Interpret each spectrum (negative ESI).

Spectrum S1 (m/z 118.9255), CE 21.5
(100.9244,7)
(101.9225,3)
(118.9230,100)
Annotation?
Reads as inorganic or metal-containing ion. This scan alone may not settle the call. The spectrum may be mixed. Observed at 17.8 min.

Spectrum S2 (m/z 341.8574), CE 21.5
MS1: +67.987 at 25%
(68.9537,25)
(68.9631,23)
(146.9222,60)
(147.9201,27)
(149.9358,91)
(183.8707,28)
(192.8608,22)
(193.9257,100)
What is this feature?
Reads as inorganic or metal-containing ion. Observed at 17.8 min.

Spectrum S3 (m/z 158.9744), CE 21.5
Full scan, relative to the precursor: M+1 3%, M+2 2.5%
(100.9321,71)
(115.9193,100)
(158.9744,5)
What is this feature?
Reads as inorganic or metal-containing ion. Observed at 17.8 min.

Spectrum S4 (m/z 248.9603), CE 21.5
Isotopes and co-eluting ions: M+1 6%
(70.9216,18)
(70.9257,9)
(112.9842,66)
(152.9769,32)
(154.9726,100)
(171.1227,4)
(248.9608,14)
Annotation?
Reads as inorganic or metal-containing ion. Observed at 17.8 min.

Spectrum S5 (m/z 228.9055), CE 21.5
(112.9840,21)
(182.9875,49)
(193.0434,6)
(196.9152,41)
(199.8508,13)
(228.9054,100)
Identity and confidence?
Reads as inorganic or metal-containing ion. The spectrum may be mixed. Observed at 17.8 min.

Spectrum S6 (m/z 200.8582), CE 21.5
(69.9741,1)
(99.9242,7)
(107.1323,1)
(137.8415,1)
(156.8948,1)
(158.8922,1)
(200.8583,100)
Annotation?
Reads as inorganic or metal-containing ion. Observed at 17.7 min.

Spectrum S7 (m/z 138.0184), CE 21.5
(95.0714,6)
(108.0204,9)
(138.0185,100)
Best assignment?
Reads as inorganic or metal-containing ion. This scan alone may not settle the call. Observed at 17.8 min.

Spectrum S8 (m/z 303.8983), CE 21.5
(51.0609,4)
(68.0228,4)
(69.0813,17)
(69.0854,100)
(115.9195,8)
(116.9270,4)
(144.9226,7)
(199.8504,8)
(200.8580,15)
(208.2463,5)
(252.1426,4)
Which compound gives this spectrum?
Reads as inorganic or metal-containing ion. Observed at 17.8 min.

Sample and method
Sample origin: Solanum lycopersicum
Acquired on: Thermo Q Exactive Plus Orbitrap
Strain: Moneymaker
Material: roots
Treatment: hypoxia (48 h waterlogging)
Extract: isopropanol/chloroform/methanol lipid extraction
Method: C30 reversed phase, negative mode
Project: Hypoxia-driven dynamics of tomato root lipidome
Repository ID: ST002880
